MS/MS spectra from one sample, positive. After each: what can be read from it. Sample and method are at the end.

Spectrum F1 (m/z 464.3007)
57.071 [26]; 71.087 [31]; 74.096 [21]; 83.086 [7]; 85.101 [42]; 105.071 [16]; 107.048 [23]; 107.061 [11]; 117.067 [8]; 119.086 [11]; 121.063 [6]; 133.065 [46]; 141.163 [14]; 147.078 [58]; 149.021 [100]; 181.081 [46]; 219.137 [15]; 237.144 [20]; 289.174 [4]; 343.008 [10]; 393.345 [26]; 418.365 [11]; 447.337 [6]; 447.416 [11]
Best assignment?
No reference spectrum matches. No confident formula. Small ions: 141.163 C10H21+, 105.071 C8H9+, 85.101 C6H13+, 83.086 C6H11+, 74.096 C4H12N+, 71.087 C5H11+, 57.071 C4H9+. RT 597 s.

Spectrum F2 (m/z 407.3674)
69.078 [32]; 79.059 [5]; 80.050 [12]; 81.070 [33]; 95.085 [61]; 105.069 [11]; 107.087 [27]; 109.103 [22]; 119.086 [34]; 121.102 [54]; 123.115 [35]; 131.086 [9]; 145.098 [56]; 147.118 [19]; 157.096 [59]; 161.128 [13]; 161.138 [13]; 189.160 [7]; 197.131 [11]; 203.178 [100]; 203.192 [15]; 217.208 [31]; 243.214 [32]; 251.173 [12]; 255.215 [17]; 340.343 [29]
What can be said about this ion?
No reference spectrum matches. No confident formula. Small ions: 131.086 C10H11+, 121.102 C9H13+, 119.086 C9H11+, 109.103 C8H13+, 107.087 C8H11+, 81.070 C6H9+, 80.050 C5H6N+. RT 602 s.

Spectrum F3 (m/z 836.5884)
199.136 [4]; 339.248 [4]; 375.255 [11] "C23H35O4+"; 384.329 [5] "C26H42NO+"; 391.260 [7]; 401.350 [6]; 427.284 [8] "C27H39O4+"; 445.299 [19]; 527.365 [8]; 527.385 [4]; 545.393 [9]; 613.411 [5]; 631.424 [18] "C37H59O8+"; 665.577 [6] "C41H77O6+"; 665.595 [7]; 665.623 [4]; 765.531 [10] "C47H73O8+ loss of H9NO3"; 783.519 [15]; 783.547 [27] "C47H75O9+ loss of 2 H2O + NH3"; 801.550 [80] "C47H77O10+ loss of H2O + NH3"; 819.511 [4]; 819.561 [100] "C47H79O11+ loss of NH3"; 820.560 [5] "C46H78NO11+ loss of CH4"; 836.595 [71] "precursor"
What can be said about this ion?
Likely formula C47H78O11 ([M+NH4]+, ion C47H82NO11+). A better scan would help confirm this. (p = 0.77). RT 599 s.

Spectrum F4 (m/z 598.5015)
95.086 [12] "C7H11+"; 135.118 [10] "C10H15+"; 147.115 [9]; 163.152 [6]; 217.191 [10]; 235.200 [6]; 235.208 [7] "C16H27O+"; 241.182 [6]; 257.170 [11]; 299.253 [9]; 309.243 [16] "C19H33O3+"; 311.260 [95] "C19H35O3+"; 313.269 [21]; 313.289 [7] "C23H37+"; 325.240 [19]; 327.251 [26] "C19H35O4+"; 392.384 [8]; 411.362 [25]; 477.393 [7]; 545.451 [34]; 545.494 [13]; 562.521 [19]; 563.468 [100] "C35H63O5+ loss of H2O + NH3"; 580.514 [29]; 580.533 [24]; 580.553 [7]; 581.478 [19] "C35H65O6+ loss of NH3"; 581.506 [6]
Which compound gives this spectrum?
Ion formula C35H68NO6+; adduct and structure open. A better scan would help confirm this. (p = 0.94). RT 598 s.

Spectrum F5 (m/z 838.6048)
429.300 [6] "C27H41O4+"; 505.355 [6] "C30H49O6+"; 511.373 [4]; 785.562 [11] "C47H77O9+ loss of 2 H2O + NH3"; 803.562 [100] "C47H79O10+ loss of H2O + NH3"; 821.577 [5] "C47H81O11+ loss of NH3"; 838.604 [34] "precursor"
Annotation?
Likely formula C47H80O11 ([M+NH4]+, ion C47H84NO11+). (p = 0.82). RT 594 s.

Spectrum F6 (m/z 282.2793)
43.060 [25]; 55.056 [71]; 57.072 [36]; 69.073 [88]; 79.056 [42]; 81.070 [48] "C6H9+"; 83.086 [87] "C6H11+"; 93.070 [61] "C7H9+"; 95.087 [60] "C7H11+"; 97.066 [25] "C6H9O+"; 97.100 [55] "C7H13+"; 100.078 [21]; 107.085 [22] "C8H11+"; 109.101 [24] "C8H13+"; 111.080 [44] "C7H11O+"; 111.118 [32] "C8H15+"; 114.091 [32] "C6H12NO+"; 121.101 [33] "C9H13+"; 123.117 [22] "C9H15+"; 125.098 [21] "C8H13O+"; 128.107 [37] "C7H14NO+"; 135.117 [64] "C10H15+"; 149.131 [21]; 170.160 [27]; 191.181 [37]; 247.243 [42] "C18H31+ loss of H2O + NH3"; 265.253 [78] "C18H33O+ loss of NH3"; 282.278 [100] "precursor"
What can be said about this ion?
Ion formula C18H36NO+; adduct and structure open. Class: Fatty Acyls. May be an in-source fragment. (p = 0.98). RT 598 s.

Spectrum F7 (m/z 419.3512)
99.042 [5]; 125.059 [5] "C7H9O2+"; 141.055 [7] "C7H9O3+"; 149.024 [14]; 153.055 [100] "C8H9O3+"; 402.217 [6]; 419.351 [69] "precursor"
Which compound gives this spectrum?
Likely formula C27H46O3 ([M+H]+, ion C27H47O3+). (p = 0.88). RT 600 s.
Chance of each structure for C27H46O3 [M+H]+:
  CCCCCCCCCCCCCCCCCCCCC1=CC(=O)C=C(OC)C1=O (in silico), p=8%
  COc1c(O)cc(O)cc1CCC(C)CCCC(C)CCCC(C)CCC=C(C)C, p=4%
  other, p=88%

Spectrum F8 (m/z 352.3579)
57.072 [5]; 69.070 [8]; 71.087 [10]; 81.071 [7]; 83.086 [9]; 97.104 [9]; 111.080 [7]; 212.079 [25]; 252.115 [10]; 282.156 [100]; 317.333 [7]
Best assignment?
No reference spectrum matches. No confident formula. Small ions: 83.086 C6H11+, 81.071 C6H9+, 71.087 C5H11+, 69.070 C5H9+. RT 599 s.

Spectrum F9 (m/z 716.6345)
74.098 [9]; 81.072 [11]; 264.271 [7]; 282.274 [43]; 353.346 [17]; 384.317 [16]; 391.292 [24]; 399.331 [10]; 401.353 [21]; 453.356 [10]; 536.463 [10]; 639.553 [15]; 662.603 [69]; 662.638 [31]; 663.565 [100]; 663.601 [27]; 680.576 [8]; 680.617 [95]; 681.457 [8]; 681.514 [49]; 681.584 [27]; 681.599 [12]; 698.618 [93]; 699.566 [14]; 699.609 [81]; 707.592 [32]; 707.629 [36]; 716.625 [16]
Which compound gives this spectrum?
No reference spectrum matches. No confident formula. Precursor loses NH3 to 699.609, H2O + NH3 to 681.599, 2 H2O to 680.617, 3 H2O to 662.603. Small ions: 74.098 C4H12N+. RT 601 s.

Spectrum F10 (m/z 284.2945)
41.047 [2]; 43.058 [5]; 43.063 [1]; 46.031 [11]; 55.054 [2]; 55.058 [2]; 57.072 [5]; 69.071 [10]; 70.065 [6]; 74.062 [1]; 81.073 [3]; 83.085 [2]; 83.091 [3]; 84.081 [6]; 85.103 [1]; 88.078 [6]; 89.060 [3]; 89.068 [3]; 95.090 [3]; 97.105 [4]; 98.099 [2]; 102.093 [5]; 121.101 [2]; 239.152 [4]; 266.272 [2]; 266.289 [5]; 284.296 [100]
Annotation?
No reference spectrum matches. No confident formula. Small ions: 84.081 C5H10N+, 83.085 C6H11+, 70.065 C4H8N+, 69.071 C5H9+, 55.054 C4H7+. Possible markers: 84.081 (lysine or pipecolate immonium), 70.065 (proline immonium). RT 595 s.

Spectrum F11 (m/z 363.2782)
73.069 [2]; 80.049 [1] "C5H6N+"; 145.090 [2]; 146.096 [8] "C10H12N+"; 148.107 [4]; 170.096 [3] "C12H12N+"; 174.083 [2]; 176.143 [2] "C12H18N+"; 186.128 [24] "C13H16N+"; 346.160 [16]; 363.277 [100] "precursor"
Which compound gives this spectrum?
[M+H]+ of C25H34N2; a weak lead is Bis(2,6-diisopropylphenyl)carbodiimide, CC(C)c1cccc(C(C)C)c1N=C=Nc1c(C(C)C)cccc1C(C)C or something close to it. (p = 0.61). RT 597 s.
Chance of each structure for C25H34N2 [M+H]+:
  Bis(2,6-diisopropylphenyl)carbodiimide, CC(C)c1cccc(C(C)C)c1N=C=Nc1c(C(C)C)cccc1C(C)C, p=34%
  N,N'-bis[2,3-di(propan-2-yl)phenyl]methanediimine, CC(C)c1cccc(N=C=Nc2cccc(C(C)C)c2C(C)C)c1C(C)C, p=4%
  CC(C)c1ccc(N=C=Nc2c(C(C)C)cccc2C(C)C)c(C(C)C)c1, p=4%
  other, p=58%

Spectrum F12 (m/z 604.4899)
87.044 [14] "C4H7O2+"; 95.086 [5] "C7H11+"; 107.086 [4] "C8H11+"; 121.064 [9] "C8H9O+"; 135.112 [5]; 163.075 [18]; 177.126 [100]; 204.084 [7] "C6H15NNaO5+"; 207.103 [57] "C12H15O3+"; 209.129 [12]; 219.136 [7]; 263.167 [85]; 292.202 [9]; 334.244 [8]; 383.359 [6]; 383.383 [8]; 475.228 [37]; 531.286 [7]; 531.303 [18]; 569.505 [10]; 586.465 [10]
What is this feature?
Tentative composition C35H67NNaO5+. This ion alone may not settle the call. (p = 0.51). RT 602 s.

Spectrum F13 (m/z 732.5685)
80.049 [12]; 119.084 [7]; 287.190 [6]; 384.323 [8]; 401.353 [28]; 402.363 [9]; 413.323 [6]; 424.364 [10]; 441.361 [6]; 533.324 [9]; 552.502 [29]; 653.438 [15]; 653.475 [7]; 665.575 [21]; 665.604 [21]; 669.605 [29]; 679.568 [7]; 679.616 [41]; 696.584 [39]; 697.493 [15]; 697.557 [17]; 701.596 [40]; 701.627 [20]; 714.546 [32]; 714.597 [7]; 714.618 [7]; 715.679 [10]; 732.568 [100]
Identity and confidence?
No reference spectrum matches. No confident formula. Precursor loses C6H12O6 to 552.502. RT 596 s.

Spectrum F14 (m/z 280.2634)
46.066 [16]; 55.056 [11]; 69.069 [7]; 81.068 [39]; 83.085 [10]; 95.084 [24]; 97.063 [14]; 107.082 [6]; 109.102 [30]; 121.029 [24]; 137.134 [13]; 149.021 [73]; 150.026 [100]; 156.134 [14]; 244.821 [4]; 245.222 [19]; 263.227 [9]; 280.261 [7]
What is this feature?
Tentative composition C18H34NO+. A better scan would help confirm this. Much of the strong signal is not assigned to this ion. RT 597 s.

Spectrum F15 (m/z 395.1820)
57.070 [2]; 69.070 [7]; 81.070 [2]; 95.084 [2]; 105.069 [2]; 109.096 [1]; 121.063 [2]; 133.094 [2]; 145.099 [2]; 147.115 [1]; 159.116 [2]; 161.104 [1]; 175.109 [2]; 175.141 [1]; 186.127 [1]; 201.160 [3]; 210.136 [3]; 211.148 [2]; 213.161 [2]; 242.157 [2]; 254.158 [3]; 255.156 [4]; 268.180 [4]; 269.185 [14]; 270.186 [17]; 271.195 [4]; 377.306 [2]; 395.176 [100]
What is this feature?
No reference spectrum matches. Tentative formulas, best first: C19H27N2O7+ (score 0.22, explains 84%). Small ions: 69.070 C5H9+, 57.070 C4H9+. RT 601 s.

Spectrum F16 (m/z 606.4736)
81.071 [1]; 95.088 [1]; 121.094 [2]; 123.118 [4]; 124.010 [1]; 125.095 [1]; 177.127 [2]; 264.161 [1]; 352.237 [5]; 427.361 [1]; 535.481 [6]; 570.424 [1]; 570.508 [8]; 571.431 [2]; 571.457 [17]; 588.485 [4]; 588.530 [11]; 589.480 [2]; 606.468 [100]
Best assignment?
Tentative composition C34H65NNaO6+. This ion alone may not settle the call. RT 595 s.

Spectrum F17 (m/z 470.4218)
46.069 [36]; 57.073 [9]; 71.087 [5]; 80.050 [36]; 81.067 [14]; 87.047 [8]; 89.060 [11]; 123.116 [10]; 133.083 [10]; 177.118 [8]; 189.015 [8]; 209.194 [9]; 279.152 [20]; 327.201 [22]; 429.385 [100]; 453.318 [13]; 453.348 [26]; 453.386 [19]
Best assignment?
Tentative composition C28H56NO4+. RT 602 s.

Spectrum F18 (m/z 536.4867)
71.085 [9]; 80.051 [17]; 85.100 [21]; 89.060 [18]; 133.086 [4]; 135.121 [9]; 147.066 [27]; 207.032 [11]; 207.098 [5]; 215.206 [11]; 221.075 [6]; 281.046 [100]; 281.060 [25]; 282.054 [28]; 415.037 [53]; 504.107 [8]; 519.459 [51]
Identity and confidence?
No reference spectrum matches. No confident formula. Precursor loses NH3 to 519.459. Small ions: 89.060 C4H9O2+, 80.051 C5H6N+, 71.085 C5H11+. Possible markers: 89.060 (polyethylene glycol unit). RT 594 s.

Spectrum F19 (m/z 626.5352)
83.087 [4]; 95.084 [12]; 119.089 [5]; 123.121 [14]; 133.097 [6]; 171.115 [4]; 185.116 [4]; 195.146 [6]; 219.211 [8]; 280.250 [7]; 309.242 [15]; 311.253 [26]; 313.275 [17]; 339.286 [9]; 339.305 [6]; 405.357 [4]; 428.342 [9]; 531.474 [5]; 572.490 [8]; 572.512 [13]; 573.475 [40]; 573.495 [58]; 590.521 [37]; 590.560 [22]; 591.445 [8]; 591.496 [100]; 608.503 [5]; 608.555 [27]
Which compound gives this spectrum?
Tentative composition C37H72NO6+. RT 599 s.

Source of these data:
Source given for the study: unidentified soil organisms
MS platform: TripleTOF 5600
Run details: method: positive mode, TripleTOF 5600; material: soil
Title: Nitrogen deposition soil samples
Repository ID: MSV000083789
